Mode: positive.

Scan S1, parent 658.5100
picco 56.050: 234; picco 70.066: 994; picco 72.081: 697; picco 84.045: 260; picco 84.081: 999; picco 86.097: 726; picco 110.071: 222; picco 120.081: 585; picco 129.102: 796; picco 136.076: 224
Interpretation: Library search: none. No formula scored well. By mass alone: 136.076 C8H10NO+, 129.102 C6H13N2O+, 120.081 C8H10N+, 110.071 C5H8N3+, 86.097 C5H12N+, 84.081 C5H10N+, 84.045 C4H6NO+, 72.081 C4H10N+, 70.066 C4H8N+, 56.050 C3H6N+. Eluted at 255 s.

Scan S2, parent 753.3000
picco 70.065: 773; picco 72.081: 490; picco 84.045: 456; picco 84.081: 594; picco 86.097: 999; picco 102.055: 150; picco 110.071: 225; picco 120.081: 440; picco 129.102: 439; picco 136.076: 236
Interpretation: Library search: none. Tentative formulas, best first: C38H49N4O8S2+ (100% of fragment height). By mass alone: 136.076 C8H10NO+, 129.102 C6H13N2O+, 120.081 C8H10N+, 110.071 C5H8N3+, 102.055 C4H8NO2+, 86.097 C5H12N+, 84.081 C5H10N+, 84.045 C4H6NO+, 72.081 C4H10N+, 70.065 C4H8N+. Eluted at 256 s.

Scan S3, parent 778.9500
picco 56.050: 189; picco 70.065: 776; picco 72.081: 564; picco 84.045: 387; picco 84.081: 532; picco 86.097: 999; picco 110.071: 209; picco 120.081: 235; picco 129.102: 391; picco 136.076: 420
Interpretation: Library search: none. No formula scored well. By mass alone: 136.076 C8H10NO+, 129.102 C6H13N2O+, 120.081 C8H10N+, 110.071 C5H8N3+, 86.097 C5H12N+, 84.081 C5H10N+, 84.045 C4H6NO+, 72.081 C4H10N+, 70.065 C4H8N+, 56.050 C3H6N+. Eluted at 258 s.

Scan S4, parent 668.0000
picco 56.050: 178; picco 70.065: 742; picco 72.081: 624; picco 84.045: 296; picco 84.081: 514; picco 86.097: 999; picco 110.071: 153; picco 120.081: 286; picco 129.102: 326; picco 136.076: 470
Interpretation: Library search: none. No formula scored well. By mass alone: 136.076 C8H10NO+, 129.102 C6H13N2O+, 120.081 C8H10N+, 110.071 C5H8N3+, 86.097 C5H12N+, 84.081 C5H10N+, 84.045 C4H6NO+, 72.081 C4H10N+, 70.065 C4H8N+, 56.050 C3H6N+. Eluted at 258 s.

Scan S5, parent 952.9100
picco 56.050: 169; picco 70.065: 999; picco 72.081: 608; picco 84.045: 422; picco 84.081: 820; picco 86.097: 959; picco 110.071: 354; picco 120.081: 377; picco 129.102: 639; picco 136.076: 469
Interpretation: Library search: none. No formula scored well. By mass alone: 136.076 C8H10NO+, 129.102 C6H13N2O+, 120.081 C8H10N+, 110.071 C5H8N3+, 86.097 C5H12N+, 84.081 C5H10N+, 84.045 C4H6NO+, 72.081 C4H10N+, 70.065 C4H8N+, 56.050 C3H6N+. Eluted at 261 s.

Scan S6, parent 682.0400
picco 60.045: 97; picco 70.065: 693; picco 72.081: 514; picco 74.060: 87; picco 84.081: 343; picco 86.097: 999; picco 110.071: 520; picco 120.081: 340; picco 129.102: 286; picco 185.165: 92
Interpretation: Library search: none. No formula scored well. By mass alone: 129.102 C6H13N2O+, 120.081 C8H10N+, 110.071 C5H8N3+, 86.097 C5H12N+, 84.081 C5H10N+, 74.060 C3H8NO+, 72.081 C4H10N+, 70.065 C4H8N+, 60.045 C2H6NO+. Eluted at 264 s.

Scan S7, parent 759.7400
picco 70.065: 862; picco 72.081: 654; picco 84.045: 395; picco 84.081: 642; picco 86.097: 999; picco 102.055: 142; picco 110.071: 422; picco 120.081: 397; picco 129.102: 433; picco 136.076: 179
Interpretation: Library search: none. No formula scored well. By mass alone: 136.076 C8H10NO+, 129.102 C6H13N2O+, 120.081 C8H10N+, 110.071 C5H8N3+, 102.055 C4H8NO2+, 86.097 C5H12N+, 84.081 C5H10N+, 84.045 C4H6NO+, 72.081 C4H10N+, 70.065 C4H8N+. Eluted at 265 s.

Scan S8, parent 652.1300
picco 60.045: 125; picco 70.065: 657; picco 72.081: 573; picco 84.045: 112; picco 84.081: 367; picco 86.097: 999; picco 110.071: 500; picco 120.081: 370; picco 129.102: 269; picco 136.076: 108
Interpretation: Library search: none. Tentative formulas, best first: C19H30N3O22+ (97% of fragment height). By mass alone: 136.076 C8H10NO+, 129.102 C6H13N2O+, 120.081 C8H10N+, 110.071 C5H8N3+, 86.097 C5H12N+, 84.081 C5H10N+, 84.045 C4H6NO+, 72.081 C4H10N+, 70.065 C4H8N+, 60.045 C2H6NO+. Eluted at 265 s.

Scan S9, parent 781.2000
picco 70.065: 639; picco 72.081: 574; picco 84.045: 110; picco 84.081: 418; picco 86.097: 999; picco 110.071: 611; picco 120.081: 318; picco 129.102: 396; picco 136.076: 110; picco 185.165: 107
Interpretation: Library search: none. No formula scored well. By mass alone: 136.076 C8H10NO+, 129.102 C6H13N2O+, 120.081 C8H10N+, 110.071 C5H8N3+, 86.097 C5H12N+, 84.081 C5H10N+, 84.045 C4H6NO+, 72.081 C4H10N+, 70.065 C4H8N+. Eluted at 266 s.

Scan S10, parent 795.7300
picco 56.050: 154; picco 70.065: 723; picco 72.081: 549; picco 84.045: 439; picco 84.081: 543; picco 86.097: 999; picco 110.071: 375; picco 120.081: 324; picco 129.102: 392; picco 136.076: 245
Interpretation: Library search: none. No formula scored well. By mass alone: 136.076 C8H10NO+, 129.102 C6H13N2O+, 120.081 C8H10N+, 110.071 C5H8N3+, 86.097 C5H12N+, 84.081 C5H10N+, 84.045 C4H6NO+, 72.081 C4H10N+, 70.065 C4H8N+, 56.050 C3H6N+. Eluted at 267 s.

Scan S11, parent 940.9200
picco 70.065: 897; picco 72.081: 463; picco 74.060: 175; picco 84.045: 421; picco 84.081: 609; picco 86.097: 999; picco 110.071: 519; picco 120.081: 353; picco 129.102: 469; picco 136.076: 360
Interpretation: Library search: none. No formula scored well. By mass alone: 136.076 C8H10NO+, 129.102 C6H13N2O+, 120.081 C8H10N+, 110.071 C5H8N3+, 86.097 C5H12N+, 84.081 C5H10N+, 84.045 C4H6NO+, 74.060 C3H8NO+, 72.081 C4H10N+, 70.065 C4H8N+. Eluted at 272 s.

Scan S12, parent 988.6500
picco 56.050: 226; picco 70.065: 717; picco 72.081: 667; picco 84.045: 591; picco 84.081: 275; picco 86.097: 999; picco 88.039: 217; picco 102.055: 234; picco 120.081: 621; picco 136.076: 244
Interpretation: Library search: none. No formula scored well. By mass alone: 136.076 C8H10NO+, 120.081 C8H10N+, 102.055 C4H8NO2+, 88.039 C3H6NO2+, 86.097 C5H12N+, 84.081 C5H10N+, 84.045 C4H6NO+, 72.081 C4H10N+, 70.065 C4H8N+, 56.050 C3H6N+. Eluted at 285 s.

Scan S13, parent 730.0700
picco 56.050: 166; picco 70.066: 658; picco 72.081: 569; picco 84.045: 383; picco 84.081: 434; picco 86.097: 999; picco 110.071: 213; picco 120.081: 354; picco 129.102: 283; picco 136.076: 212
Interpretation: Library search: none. No formula scored well. By mass alone: 136.076 C8H10NO+, 129.102 C6H13N2O+, 120.081 C8H10N+, 110.071 C5H8N3+, 86.097 C5H12N+, 84.081 C5H10N+, 84.045 C4H6NO+, 72.081 C4H10N+, 70.066 C4H8N+, 56.050 C3H6N+. Eluted at 292 s.

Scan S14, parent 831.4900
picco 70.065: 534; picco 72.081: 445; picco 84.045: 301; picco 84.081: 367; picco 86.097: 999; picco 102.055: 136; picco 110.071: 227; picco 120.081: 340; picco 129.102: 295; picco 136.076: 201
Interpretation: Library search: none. No formula scored well. By mass alone: 136.076 C8H10NO+, 129.102 C6H13N2O+, 120.081 C8H10N+, 110.071 C5H8N3+, 102.055 C4H8NO2+, 86.097 C5H12N+, 84.081 C5H10N+, 84.045 C4H6NO+, 72.081 C4H10N+, 70.065 C4H8N+. Eluted at 292 s.

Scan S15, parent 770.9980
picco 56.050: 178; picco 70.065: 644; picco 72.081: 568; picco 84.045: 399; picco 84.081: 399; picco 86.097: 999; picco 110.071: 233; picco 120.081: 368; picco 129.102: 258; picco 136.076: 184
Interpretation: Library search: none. No formula scored well. By mass alone: 136.076 C8H10NO+, 129.102 C6H13N2O+, 120.081 C8H10N+, 110.071 C5H8N3+, 86.097 C5H12N+, 84.081 C5H10N+, 84.045 C4H6NO+, 72.081 C4H10N+, 70.065 C4H8N+, 56.050 C3H6N+. Eluted at 293 s.

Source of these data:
Source: Mus musculus
Instrument: Q Exactive
Preparation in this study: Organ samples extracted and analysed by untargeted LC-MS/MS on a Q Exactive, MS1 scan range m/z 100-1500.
Material: brain
Sex: female
Dataset: ABX 3D Mouse Plates 22-28
MassIVE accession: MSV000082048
